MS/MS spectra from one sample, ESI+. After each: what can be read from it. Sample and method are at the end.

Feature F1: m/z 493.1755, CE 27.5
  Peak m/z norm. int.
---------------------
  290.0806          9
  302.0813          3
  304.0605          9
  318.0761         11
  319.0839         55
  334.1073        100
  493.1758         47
Tentative composition C30H25N2O5+. Confidence 0.84.

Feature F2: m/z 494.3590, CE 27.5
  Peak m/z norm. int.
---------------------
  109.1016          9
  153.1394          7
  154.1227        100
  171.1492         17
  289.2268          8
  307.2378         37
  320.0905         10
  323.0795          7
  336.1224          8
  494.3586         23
Likely formula C27H47N3O5 ([M+H]+, ion C27H48N3O5+). Confidence 0.83.

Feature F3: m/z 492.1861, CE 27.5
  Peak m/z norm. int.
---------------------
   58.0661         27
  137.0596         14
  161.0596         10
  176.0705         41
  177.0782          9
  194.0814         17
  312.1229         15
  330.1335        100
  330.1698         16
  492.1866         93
Likely formula C24H29NO10 ([M+H]+, ion C24H30NO10+). Confidence 0.90.

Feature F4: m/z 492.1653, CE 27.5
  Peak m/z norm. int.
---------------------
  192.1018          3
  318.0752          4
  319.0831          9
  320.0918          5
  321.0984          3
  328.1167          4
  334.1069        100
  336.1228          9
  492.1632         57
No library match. Tentative formulas, best first: C27H26NO8+ (score 0.87, explains 93%).

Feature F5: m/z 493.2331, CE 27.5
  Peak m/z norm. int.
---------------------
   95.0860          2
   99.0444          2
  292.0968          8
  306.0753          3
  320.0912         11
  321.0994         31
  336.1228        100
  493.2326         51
Tentative composition C28H33N2O6+. Confidence 0.79.
Possible structures for C28H32N2O6 [M+H]+ (probability): CCOC(=O)C1CCN(C(=O)C2c3ccccc3C(=O)N3CCc4cc(OC)c(OC)cc4C23)CC1 0.26; CCOC(=O)C1CCN(C(=O)C2c3cc(OC)c(OC)cc3C(=O)N3CCc4ccccc4C23)CC1 0.10; CCOC(=O)C1CCCN(C(=O)C2c3ccccc3C(=O)N3CCc4cc(OC)c(OC)cc4C23)C1 0.10; other 0.54

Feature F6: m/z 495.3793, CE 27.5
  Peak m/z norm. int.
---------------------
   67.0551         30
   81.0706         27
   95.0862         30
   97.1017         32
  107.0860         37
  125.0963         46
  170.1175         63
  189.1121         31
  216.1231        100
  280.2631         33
Tentative composition C28H51N2O5+. Confidence 0.58.

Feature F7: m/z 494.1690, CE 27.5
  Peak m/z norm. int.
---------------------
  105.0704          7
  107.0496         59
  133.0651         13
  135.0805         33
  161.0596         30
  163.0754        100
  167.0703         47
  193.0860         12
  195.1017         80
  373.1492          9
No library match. Tentative formulas, best first: C20H32NO11S+ (score 0.63, explains 95%). Top candidate: [M+NH4]+ of C20H28O11S. Low-mass fragments fit 135.0805 C9H11O+, 107.0496 C7H7O+, 105.0704 C8H9+.

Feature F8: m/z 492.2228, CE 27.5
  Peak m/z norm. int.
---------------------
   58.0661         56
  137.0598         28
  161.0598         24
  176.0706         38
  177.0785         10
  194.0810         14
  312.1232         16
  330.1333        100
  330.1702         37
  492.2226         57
Tentative composition C25H34NO9+. Confidence 0.61.

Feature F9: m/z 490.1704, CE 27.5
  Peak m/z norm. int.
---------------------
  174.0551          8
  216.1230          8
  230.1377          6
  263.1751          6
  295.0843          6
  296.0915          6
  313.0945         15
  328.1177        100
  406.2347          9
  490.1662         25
Likely formula C24H27NO10 ([M+H]+, ion C24H28NO10+). Confidence 0.83.

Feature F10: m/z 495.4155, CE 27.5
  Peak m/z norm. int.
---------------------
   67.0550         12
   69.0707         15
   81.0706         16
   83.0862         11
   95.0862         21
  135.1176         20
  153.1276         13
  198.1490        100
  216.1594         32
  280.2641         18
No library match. Tentative formulas, best first: C29H55N2O4+ (score 0.71, explains 89%). Low-mass fragments fit 153.1276 C10H17O+, 135.1176 C10H15+, 95.0862 C7H11+, 83.0862 C6H11+, 81.0706 C6H9+.

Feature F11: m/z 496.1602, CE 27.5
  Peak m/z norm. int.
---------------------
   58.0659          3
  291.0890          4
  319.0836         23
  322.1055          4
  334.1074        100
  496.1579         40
Tentative composition C26H26NO9+. Confidence 0.64.

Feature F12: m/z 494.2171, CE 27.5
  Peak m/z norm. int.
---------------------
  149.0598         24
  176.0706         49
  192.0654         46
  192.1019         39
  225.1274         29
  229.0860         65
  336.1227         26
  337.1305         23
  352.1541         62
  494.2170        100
Likely formula C28H31NO7 ([M+H]+, ion C28H32NO7+). Confidence 0.72.

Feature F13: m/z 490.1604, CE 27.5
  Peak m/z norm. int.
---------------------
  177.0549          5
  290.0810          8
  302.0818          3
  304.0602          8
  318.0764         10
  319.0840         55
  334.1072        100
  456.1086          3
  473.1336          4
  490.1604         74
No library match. Tentative formulas, best first: C26H24N3O7+ (score 0.67, explains 89%). Top candidate: [M+H]+ of C26H23N3O7.

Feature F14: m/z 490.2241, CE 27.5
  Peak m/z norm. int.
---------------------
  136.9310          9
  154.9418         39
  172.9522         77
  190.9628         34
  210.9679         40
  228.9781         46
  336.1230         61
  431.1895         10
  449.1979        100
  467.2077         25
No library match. Tentative formulas, best first: C24H37NNaO6S+ (score 0.08, explains 77%).

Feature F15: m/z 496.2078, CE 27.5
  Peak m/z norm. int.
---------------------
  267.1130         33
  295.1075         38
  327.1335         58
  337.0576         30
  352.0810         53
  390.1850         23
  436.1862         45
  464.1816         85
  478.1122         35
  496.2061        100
Tentative composition C26H30N3O7+. Confidence 0.63.

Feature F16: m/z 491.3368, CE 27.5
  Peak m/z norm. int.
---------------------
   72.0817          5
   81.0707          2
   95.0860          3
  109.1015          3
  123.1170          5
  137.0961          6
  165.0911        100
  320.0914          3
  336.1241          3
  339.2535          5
Likely formula C29H46O6 ([M+H]+, ion C29H47O6+). Class: Prenol lipids. Confidence 0.77.
Possible structures for C29H46O6 [M+H]+ (probability): Cc1c(C)c2c(c(C)c1O)CCC(C)(CCCC(C)CCCC(C)CCCC(C(=O)O)C(=O)O)O2 (in silico) 0.09; Cc1c(C)c2c(c(C)c1O)CCC(C)(CCCC(C)CCCC(CCCC(C)C(=O)O)C(=O)O)O2 (in silico) 0.04; Cc1c(C)c2c(c(C)c1O)CCC(C)(CCCC(CCCC(C)CCCC(C)C(=O)O)C(=O)O)O2 (in silico) 0.03; other 0.84

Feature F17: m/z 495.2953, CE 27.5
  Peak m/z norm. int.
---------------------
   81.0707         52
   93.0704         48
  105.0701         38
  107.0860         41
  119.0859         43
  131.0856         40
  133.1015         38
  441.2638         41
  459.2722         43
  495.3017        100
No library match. Formula: undetermined. Losses from the precursor: 3 H2O to 441.2638. Low-mass fragments fit 131.0856 C10H11+, 119.0859 C9H11+, 107.0860 C8H11+, 105.0701 C8H9+, 93.0704 C7H9+.

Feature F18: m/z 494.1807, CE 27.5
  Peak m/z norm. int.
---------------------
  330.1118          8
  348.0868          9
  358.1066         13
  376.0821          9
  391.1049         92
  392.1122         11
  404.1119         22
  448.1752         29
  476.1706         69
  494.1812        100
Likely formula C27H27NO8 ([M+H]+, ion C27H28NO8+). Confidence 0.75.

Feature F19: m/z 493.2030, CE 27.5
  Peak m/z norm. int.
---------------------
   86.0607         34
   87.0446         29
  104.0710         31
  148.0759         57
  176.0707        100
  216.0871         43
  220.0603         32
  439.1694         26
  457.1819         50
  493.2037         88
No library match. Tentative formulas, best first: C20H33N2O12+ (score 0.90, explains 92%). Top candidate: [M+H]+ of C20H32N2O12. Losses from the precursor: 2 H2O to 457.1819. Low-mass fragments fit 104.0710 C4H10NO2+, 87.0446 C4H7O2+, 86.0607 C4H8NO+.

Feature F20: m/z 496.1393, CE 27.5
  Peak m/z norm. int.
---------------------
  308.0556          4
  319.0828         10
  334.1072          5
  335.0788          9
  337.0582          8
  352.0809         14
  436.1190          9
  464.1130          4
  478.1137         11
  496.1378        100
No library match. Formula: undetermined. Losses from the precursor: CH4O to 464.1130, C2H4O2 to 436.1190.

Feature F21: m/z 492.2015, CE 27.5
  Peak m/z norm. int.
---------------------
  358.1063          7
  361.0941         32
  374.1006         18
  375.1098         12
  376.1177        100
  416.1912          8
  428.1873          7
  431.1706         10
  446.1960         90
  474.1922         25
Tentative composition C28H30NO7+. Confidence 0.84.

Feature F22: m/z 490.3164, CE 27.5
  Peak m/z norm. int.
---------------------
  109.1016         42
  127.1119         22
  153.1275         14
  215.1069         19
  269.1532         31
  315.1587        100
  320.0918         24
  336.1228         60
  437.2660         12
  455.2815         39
Tentative composition C28H44NO6+. Confidence 0.85.

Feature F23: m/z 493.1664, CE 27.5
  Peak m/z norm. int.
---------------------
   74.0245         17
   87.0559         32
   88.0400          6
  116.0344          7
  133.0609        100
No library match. Tentative formulas, best first: C19H29N2O13+ (score 0.71, explains 83%). Top candidate: [M+H]+ of C19H28N2O13. Low-mass fragments fit 116.0344 C4H6NO3+, 88.0400 C3H6NO2+, 87.0559 C3H7N2O+.

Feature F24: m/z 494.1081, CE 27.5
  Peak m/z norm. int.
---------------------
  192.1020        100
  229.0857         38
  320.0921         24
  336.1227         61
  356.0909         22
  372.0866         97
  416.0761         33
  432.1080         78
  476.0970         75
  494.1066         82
Tentative composition C25H20NO10+. Confidence 0.60.

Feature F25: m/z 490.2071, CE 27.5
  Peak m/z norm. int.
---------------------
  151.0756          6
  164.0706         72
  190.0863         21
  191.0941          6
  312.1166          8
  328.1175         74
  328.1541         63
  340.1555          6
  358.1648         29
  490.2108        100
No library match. Tentative formulas, best first: C25H32NO9+ (score 0.87, explains 91%). Losses from the precursor: C5H8O4 to 358.1648, C6H10O5 to 328.1541.

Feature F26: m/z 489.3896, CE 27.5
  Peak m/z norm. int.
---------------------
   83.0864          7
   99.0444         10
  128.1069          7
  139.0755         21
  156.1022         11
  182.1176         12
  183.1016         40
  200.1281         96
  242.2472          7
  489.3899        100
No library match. Tentative formulas, best first: C26H53N2O6+ (score 0.55, explains 93%). Low-mass fragments fit 156.1022 C8H14NO2+, 128.1069 C7H14NO+, 99.0444 C5H7O2+.

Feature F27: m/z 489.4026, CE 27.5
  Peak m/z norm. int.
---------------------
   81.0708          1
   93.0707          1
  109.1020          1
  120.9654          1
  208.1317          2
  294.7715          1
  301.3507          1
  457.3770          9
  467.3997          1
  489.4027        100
Tentative composition C28H54N2NaO3+. Confidence 0.51.

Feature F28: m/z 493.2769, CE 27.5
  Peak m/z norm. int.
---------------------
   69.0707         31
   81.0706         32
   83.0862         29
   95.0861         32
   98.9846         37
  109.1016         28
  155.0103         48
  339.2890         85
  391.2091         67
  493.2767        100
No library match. Tentative formulas, best first: C25H42NaO8+ (score 0.18, explains 73%). Low-mass fragments fit 109.1016 C8H13+, 95.0861 C7H11+, 83.0862 C6H11+, 81.0706 C6H9+.

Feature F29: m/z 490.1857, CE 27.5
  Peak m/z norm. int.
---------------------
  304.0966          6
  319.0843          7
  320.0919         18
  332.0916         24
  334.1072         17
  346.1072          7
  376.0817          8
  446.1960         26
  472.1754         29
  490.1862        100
Tentative composition C28H28NO7+. Confidence 0.62.

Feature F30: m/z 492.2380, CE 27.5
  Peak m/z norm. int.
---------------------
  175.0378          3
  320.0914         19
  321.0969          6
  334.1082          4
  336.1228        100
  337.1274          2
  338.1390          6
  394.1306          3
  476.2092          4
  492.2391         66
Tentative composition C29H34NO6+. Confidence 0.85.

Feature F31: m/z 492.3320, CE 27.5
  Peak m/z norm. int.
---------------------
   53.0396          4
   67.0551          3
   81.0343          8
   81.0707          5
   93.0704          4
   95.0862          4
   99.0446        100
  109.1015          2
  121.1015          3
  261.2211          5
Tentative composition C28H46NO6+. Confidence 0.81.

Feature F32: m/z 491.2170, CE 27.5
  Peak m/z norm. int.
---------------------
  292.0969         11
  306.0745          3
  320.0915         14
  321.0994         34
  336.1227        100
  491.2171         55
Likely formula C28H31N2O6 ([M]+, ion C28H31N2O6+). Confidence 0.73.

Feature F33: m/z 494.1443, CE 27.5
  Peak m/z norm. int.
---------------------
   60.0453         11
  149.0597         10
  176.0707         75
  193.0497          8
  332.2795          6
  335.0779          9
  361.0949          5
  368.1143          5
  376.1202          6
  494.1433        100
Tentative composition C26H24NO9+. Confidence 0.60.

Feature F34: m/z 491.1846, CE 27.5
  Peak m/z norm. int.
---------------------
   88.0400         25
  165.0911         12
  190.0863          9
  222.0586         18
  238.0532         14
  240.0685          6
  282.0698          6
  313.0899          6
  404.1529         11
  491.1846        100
Probably not a sample metabolite as such: calcium adduct ion, CaC18H35N4O7S+. Confidence 0.61.

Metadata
Species named by the depositors: Coptis chinensis
Mass spectrometer: Q Exactive
Data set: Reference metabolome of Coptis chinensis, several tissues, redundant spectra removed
